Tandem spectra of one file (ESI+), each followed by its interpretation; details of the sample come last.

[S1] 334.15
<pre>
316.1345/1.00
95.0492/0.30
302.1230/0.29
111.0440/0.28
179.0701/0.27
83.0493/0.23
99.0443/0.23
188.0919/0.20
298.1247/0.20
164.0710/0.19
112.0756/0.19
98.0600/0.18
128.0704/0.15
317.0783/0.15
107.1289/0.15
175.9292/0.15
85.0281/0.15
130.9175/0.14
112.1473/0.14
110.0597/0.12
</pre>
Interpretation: Low-mass fragments fit 112.0756 C6H10NO+, 111.0440 C6H7O2+, 99.0443 C5H7O2+, 98.0600 C5H8NO+, 95.0492 C6H7O+, 85.0281 C4H5O2+, 83.0493 C5H7O+. No confident formula. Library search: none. Observed at 1.2 min.

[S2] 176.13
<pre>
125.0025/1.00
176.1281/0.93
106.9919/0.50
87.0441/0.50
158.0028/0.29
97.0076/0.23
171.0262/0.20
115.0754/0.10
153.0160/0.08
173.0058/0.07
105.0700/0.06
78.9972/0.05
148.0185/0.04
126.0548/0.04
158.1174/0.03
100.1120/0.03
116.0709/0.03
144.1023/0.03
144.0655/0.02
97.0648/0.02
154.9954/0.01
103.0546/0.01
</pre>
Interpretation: Low-mass fragments fit 115.0754 C6H11O2+, 105.0700 C8H9+, 87.0441 C4H7O2+. No confident formula. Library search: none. Observed at 1.2 min.

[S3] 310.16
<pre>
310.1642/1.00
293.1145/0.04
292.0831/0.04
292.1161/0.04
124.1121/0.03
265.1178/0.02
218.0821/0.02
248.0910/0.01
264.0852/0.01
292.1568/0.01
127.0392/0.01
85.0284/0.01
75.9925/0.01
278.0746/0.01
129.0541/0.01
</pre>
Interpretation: Low-mass fragments fit 124.1121 C8H14N+, 85.0284 C4H5O2+. No confident formula. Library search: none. Observed at 1.4 min.

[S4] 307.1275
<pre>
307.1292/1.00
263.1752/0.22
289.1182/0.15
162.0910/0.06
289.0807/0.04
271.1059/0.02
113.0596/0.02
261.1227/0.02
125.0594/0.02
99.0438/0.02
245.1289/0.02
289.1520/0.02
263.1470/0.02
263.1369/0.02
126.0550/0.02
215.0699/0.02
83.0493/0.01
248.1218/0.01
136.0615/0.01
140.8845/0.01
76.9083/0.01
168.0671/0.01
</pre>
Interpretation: Low-mass fragments fit 126.0550 C6H8NO2+, 83.0493 C5H7O+. No confident formula. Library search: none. Observed at 1.4 min.

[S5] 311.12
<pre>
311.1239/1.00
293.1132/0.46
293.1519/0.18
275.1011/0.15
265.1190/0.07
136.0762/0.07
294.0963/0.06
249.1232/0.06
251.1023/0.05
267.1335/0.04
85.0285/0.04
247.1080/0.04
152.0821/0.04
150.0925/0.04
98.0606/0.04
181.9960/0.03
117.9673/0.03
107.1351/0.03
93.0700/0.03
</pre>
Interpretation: Low-mass fragments fit 136.0762 C8H10NO+, 98.0606 C5H8NO+, 93.0700 C7H9+, 85.0285 C4H5O2+. No confident formula. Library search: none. Observed at 1.4 min.

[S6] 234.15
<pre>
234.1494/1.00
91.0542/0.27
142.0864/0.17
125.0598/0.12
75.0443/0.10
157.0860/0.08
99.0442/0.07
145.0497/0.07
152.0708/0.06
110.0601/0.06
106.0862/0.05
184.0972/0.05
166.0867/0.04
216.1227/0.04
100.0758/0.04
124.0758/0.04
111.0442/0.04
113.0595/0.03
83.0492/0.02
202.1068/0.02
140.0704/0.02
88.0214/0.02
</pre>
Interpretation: Low-mass fragments fit 152.0708 C8H10NO2+, 142.0864 C7H12NO2+, 125.0598 C7H9O2+, 124.0758 C7H10NO+, 111.0442 C6H7O2+, 110.0601 C6H8NO+, 100.0758 C5H10NO+, 99.0442 C5H7O2+, 91.0542 C7H7+, 83.0492 C5H7O+, 75.0443 C3H7O2+. No confident formula. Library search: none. Observed at 1.5 min.

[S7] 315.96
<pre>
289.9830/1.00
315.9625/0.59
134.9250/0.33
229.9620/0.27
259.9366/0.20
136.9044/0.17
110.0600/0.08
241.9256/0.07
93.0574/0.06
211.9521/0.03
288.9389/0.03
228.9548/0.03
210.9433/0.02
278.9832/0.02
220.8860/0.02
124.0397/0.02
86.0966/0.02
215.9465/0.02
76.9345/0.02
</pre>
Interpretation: Reads as inorganic or metal-containing ion. Confidence 0.80. Observed at 1.6 min.

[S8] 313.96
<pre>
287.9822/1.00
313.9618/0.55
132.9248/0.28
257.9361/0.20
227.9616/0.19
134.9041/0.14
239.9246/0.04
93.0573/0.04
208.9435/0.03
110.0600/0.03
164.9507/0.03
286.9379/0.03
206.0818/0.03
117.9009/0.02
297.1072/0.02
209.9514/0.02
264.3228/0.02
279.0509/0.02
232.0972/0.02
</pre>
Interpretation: Reads as inorganic or metal-containing ion. Confidence 0.65. Observed at 1.6 min.

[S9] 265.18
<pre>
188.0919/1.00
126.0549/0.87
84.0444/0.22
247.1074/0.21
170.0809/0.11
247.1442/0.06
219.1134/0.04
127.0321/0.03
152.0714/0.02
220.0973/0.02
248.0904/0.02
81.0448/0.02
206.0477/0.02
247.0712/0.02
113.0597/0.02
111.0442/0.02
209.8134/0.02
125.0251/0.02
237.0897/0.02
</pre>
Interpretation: No confident formula. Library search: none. Observed at 1.6 min.

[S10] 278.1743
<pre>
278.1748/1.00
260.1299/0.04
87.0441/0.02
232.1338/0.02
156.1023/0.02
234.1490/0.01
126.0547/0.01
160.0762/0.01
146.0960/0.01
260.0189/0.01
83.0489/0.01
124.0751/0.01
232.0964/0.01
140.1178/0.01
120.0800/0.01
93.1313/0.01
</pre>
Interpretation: Low-mass fragments fit 156.1023 C8H14NO2+, 146.0960 C10H12N+, 140.1178 C7H14N3+, 120.0800 C8H10N+, 87.0441 C4H7O2+. No confident formula. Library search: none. Observed at 1.7 min.

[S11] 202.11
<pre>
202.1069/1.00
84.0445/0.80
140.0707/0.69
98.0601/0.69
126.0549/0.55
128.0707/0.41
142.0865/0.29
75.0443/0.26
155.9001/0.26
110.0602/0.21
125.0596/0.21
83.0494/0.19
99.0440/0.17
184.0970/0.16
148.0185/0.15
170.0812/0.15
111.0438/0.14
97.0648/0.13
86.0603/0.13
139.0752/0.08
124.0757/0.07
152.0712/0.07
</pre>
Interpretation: No confident formula. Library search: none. Observed at 1.8 min.

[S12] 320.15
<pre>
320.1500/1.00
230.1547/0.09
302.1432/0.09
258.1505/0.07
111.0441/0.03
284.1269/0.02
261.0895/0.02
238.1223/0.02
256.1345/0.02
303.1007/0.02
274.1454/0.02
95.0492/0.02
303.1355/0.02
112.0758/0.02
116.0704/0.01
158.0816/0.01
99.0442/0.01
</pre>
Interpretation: Low-mass fragments fit 158.0816 C7H12NO3+, 116.0704 C5H10NO2+, 112.0758 C6H10NO+, 111.0441 C6H7O2+, 99.0442 C5H7O2+, 95.0492 C6H7O+. No confident formula. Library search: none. Observed at 1.9 min.

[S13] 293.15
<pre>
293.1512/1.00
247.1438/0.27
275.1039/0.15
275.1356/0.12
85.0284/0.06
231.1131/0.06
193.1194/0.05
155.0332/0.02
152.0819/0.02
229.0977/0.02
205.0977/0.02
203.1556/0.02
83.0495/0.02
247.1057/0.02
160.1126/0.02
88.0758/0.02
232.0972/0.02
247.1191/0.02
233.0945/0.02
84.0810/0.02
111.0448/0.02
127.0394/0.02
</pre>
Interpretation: Low-mass fragments fit 160.1126 C11H14N+, 127.0394 C6H7O3+, 111.0448 C6H7O2+, 88.0758 C4H10NO+, 85.0284 C4H5O2+, 84.0810 C5H10N+, 83.0495 C5H7O+. No confident formula. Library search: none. Observed at 1.9 min.

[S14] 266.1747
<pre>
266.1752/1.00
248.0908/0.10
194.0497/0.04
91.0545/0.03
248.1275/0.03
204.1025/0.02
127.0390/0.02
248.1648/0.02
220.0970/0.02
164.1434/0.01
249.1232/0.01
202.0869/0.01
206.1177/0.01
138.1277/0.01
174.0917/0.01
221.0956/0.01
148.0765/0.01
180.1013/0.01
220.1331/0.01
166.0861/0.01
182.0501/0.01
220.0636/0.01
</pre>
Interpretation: Low-mass fragments fit 164.1434 C11H18N+, 138.1277 C9H16N+, 127.0390 C6H7O3+, 91.0545 C7H7+. No confident formula. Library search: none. Observed at 2.0 min.

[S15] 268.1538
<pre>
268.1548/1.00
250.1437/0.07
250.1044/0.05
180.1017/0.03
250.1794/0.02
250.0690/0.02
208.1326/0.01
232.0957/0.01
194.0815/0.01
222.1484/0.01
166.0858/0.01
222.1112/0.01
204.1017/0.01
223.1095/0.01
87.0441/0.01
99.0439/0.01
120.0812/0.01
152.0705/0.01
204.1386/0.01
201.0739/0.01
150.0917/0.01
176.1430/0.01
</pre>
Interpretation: Low-mass fragments fit 150.0917 C9H12NO+, 120.0812 C8H10N+, 87.0441 C4H7O2+. No confident formula. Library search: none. Observed at 2.3 min.

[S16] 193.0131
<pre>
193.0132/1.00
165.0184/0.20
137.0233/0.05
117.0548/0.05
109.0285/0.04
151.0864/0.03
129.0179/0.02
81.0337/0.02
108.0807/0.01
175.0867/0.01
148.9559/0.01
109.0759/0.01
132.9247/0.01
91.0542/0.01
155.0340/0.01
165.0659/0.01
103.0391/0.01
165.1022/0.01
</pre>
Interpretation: No confident formula. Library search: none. Observed at 2.4 min.

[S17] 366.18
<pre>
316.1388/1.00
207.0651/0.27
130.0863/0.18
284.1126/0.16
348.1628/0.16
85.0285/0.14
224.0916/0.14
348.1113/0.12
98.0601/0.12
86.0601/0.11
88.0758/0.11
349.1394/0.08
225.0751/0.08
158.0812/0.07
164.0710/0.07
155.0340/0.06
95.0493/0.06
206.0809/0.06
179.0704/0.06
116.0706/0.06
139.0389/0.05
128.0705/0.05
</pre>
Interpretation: Low-mass fragments fit 158.0812 C7H12NO3+, 139.0389 C7H7O3+, 130.0863 C6H12NO2+, 116.0706 C5H10NO2+, 98.0601 C5H8NO+, 95.0493 C6H7O+, 88.0758 C4H10NO+, 86.0601 C4H8NO+, 85.0285 C4H5O2+. No confident formula. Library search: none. Observed at 2.6 min.

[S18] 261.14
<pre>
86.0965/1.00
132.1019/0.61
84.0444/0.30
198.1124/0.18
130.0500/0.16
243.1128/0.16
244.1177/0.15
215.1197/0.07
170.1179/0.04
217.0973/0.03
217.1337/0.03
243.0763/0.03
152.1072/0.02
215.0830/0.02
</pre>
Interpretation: Low-mass fragments fit 86.0965 C5H12N+, 84.0444 C4H6NO+. No confident formula. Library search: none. Observed at 2.6 min.

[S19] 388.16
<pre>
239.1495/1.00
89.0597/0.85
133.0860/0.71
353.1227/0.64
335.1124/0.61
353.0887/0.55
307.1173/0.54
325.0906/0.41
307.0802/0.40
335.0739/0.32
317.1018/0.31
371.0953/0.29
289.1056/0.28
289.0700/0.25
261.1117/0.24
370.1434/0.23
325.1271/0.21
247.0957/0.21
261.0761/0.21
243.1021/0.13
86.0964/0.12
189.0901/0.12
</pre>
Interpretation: Low-mass fragments fit 133.0860 C6H13O3+, 89.0597 C4H9O2+, 86.0964 C5H12N+. No confident formula. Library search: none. Observed at 2.6 min.

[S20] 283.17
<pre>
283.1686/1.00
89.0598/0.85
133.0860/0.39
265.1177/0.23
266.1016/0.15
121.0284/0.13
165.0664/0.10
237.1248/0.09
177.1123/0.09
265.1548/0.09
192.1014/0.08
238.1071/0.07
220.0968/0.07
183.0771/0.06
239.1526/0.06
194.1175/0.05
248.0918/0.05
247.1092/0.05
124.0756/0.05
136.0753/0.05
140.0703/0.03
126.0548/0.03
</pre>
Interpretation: Low-mass fragments fit 133.0860 C6H13O3+, 89.0598 C4H9O2+. No confident formula. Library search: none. Observed at 2.7 min.

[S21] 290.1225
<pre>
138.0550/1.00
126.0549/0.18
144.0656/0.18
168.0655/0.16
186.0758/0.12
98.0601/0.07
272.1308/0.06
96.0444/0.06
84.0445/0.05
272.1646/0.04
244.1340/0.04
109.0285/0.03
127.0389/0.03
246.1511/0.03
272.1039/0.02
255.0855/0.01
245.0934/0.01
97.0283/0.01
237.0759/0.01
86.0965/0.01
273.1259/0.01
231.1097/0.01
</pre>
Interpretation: Low-mass fragments fit 168.0655 C8H10NO3+, 144.0656 C6H10NO3+, 138.0550 C7H8NO2+, 126.0549 C6H8NO2+, 98.0601 C5H8NO+, 96.0444 C5H6NO+, 84.0445 C4H6NO+. No confident formula. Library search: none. Observed at 2.8 min.

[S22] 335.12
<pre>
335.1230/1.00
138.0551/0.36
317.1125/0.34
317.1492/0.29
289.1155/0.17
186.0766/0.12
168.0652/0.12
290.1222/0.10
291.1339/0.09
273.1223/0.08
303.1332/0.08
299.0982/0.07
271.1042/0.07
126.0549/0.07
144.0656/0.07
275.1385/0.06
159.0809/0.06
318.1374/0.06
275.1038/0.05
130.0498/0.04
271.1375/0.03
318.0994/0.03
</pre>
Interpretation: Low-mass fragments fit 144.0656 C6H10NO3+, 138.0551 C7H8NO2+, 130.0498 C5H8NO3+, 126.0549 C6H8NO2+. No confident formula. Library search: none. Observed at 2.8 min.

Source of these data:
Source given for the study: environmental samples
Mass spectrometer: Q Exactive
Preparation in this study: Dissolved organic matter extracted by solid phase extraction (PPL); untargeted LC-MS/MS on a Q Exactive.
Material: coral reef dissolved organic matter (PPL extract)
Setting: coral reef incubation experiment
Extract: solid phase extraction PPL
Study: Coral reef DOM - REACTOME Hawaii 2017
Keywords: Coral, Incubation, Marine DOM
